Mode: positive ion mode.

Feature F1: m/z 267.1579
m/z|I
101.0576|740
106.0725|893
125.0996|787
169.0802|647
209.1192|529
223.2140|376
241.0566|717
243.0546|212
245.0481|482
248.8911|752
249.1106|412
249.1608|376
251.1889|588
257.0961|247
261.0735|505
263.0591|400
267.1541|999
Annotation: Tentative composition C15H23O4+. This scan alone may not settle the call. Some main peaks are unassigned, so the spectrum may be mixed. Retention time: 207 s.

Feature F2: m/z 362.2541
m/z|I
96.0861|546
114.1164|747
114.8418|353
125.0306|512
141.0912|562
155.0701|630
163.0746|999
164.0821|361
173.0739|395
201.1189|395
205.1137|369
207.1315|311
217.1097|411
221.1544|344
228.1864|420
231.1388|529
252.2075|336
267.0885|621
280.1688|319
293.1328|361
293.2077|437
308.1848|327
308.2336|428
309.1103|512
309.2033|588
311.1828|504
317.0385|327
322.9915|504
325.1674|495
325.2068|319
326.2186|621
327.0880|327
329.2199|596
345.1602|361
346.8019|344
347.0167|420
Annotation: Tentative composition C18H36NO6+. This scan alone may not settle the call. Some main peaks are unassigned, so the spectrum may be mixed. Retention time: 204 s.

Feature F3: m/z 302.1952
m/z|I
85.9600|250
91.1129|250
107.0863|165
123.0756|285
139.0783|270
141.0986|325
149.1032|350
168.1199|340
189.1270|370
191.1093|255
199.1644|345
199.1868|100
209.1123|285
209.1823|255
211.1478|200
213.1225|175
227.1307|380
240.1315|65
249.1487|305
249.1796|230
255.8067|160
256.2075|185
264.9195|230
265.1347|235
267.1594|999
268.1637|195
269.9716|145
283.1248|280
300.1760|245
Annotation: Tentative composition C15H28NO5+. Some main peaks are unassigned, so the spectrum may be mixed. Retention time: 197 s.

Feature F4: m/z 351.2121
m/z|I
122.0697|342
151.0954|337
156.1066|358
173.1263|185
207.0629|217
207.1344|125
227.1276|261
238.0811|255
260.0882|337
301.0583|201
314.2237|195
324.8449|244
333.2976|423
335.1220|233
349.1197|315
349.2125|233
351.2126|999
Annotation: Tentative composition C18H32NaO5+. This ion alone may not settle the call. Retention time: 230 s.

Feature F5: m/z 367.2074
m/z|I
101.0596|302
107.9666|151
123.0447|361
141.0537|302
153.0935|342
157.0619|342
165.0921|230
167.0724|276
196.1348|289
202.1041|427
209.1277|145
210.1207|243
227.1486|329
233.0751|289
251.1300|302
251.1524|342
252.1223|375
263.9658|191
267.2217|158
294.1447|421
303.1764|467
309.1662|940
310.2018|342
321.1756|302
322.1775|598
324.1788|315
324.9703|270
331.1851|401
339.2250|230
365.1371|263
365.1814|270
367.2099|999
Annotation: Likely formula C16H26N6O4 ([M+H]+, ion C16H27N6O4+). This scan alone may not settle the call. Retention time: 210 s.
Possible structures for C16H26N6O4 [M+H]+ (probability): 24% CC1CN(c2nc(N)c([N+](=O)[O-])c(N3CC(C)OC(C)C3)n2)CC(C)O1; 76% not listed
Peak formulas, by exact mass: 101.0596 C5H9O2+; 123.0447 C7H7O2+; 141.0537 C7H9O3+; 157.0619 C6H9N2O3+; 165.0921 C10H13O2+; 196.1348 C11H18NO2+; 209.1277 C11H17N2O2+; 210.1207 C5H16N5O4+; 227.1486 C10H19N4O2+; 251.1300 C15H15N4+; 294.1447 C14H20N3O4+ (C2H7N3 lost); 303.1764 C11H23N6O4+ (C5H4 lost); 309.1662 C13H21N6O3+ (C3H6O lost); 331.1851 C16H23N6O2+ (2 H2O lost); 367.2099 C16H27N6O4+ precursor

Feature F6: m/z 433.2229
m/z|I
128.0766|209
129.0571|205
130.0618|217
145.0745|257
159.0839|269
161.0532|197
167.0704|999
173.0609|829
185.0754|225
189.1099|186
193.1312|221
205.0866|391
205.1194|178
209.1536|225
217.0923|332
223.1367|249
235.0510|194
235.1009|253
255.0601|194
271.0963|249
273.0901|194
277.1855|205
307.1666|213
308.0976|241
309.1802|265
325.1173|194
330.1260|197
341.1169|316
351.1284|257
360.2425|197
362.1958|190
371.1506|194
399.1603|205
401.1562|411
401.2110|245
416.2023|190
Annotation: Tentative composition C24H33O7+. This scan alone may not settle the call. Some main peaks are unassigned, so the spectrum may be mixed. Retention time: 224 s.

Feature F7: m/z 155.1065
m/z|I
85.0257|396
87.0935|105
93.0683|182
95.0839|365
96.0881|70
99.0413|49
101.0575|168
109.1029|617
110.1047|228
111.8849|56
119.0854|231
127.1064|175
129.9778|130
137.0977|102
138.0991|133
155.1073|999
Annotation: Tentative composition C9H15O2+. This scan alone may not settle the call. Retention time: 221 s.

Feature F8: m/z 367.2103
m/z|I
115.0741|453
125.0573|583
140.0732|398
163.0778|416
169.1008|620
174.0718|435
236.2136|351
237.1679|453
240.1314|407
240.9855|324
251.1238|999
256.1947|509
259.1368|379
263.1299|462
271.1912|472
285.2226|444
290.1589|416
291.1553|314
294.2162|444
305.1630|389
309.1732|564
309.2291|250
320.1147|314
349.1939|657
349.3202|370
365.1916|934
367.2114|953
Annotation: Likely formula C16H26N6O4 ([M+H]+, ion C16H27N6O4+). This scan alone may not settle the call. Retention time: 213 s.
Possible structures for C16H26N6O4 [M+H]+ (probability): 24% CC1CN(c2nc(N)c([N+](=O)[O-])c(N3CC(C)OC(C)C3)n2)CC(C)O1; 76% not listed
Peak formulas, by exact mass: 236.2136 C14H26N3+; 237.1679 C7H21N6O3+; 251.1238 C10H15N6O2+; 290.1589 C14H20N5O2+ (C2H7NO2 lost); 291.1553 C13H19N6O2+ (C3H8O2 lost); 305.1630 C15H21N4O3+ (CH6N2O lost); 367.2114 C16H27N6O4+ precursor

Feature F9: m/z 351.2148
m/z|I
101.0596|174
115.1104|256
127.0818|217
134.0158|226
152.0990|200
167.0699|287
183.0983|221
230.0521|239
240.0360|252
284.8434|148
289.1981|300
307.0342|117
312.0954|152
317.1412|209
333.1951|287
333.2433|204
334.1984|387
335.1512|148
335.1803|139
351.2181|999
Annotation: Tentative composition C20H31O5+. This scan alone may not settle the call. Some main peaks are unassigned, so the spectrum may be mixed. Retention time: 209 s.

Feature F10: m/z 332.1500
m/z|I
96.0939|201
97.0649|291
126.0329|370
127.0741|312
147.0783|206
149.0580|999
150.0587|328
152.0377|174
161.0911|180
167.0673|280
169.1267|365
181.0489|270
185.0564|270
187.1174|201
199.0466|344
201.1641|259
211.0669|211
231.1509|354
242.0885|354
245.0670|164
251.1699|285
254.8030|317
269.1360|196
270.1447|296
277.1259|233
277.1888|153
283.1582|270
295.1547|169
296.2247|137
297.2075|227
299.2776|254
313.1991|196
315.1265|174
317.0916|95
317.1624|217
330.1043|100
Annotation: Tentative composition C18H22NO5+. Some main peaks are unassigned, so the spectrum may be mixed. Retention time: 224 s.

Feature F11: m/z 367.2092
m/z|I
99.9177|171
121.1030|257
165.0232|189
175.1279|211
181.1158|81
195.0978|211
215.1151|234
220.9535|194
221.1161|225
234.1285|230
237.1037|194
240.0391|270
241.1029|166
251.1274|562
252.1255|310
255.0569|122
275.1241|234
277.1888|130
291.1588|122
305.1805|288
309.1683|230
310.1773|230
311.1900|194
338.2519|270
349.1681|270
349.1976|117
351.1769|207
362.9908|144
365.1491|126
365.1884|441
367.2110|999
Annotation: Tentative composition C16H27N6O4+. This scan alone may not settle the call. Retention time: 206 s.

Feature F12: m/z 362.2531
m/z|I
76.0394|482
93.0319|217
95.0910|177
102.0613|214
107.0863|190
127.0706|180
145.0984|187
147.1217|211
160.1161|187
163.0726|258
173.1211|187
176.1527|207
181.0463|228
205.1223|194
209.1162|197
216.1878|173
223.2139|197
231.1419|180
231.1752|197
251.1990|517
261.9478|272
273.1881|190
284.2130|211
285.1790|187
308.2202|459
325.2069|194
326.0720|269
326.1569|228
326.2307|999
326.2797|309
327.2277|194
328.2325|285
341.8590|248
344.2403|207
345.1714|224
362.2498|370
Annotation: Tentative composition C18H36NO6+. This scan alone may not settle the call. Some main peaks are unassigned, so the spectrum may be mixed. Retention time: 196 s.

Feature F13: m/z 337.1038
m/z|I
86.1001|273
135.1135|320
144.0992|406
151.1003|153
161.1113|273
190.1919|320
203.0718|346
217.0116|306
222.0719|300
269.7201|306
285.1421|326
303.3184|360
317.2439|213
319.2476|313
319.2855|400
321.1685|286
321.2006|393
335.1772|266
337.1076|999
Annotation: Tentative composition C18H18NaO5+. This ion alone may not settle the call. Some main peaks are unassigned, so the spectrum may be mixed. Retention time: 238 s.

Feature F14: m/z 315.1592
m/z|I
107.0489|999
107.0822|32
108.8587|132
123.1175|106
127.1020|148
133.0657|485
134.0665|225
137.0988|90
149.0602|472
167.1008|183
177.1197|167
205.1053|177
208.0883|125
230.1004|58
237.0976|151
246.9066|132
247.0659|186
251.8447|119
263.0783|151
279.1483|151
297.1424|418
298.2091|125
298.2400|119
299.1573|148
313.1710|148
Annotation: Tentative composition C19H23O4+. May be an in-source fragment. Some main peaks are unassigned, so the spectrum may be mixed. Retention time: 199 s.

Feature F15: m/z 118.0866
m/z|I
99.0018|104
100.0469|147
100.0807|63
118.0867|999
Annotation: Ion formula C5H12NO2+; adduct and structure open. This scan alone may not settle the call. Retention time: 242 s.

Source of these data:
Organism or sample type: Homo sapiens
MS platform: maXis
Treatment: personal products before study
Clinical group: healthy
Time: week 0.5
Material: skin swab, Face
Method: C18 positive ESI, maXis Q-TOF
Title: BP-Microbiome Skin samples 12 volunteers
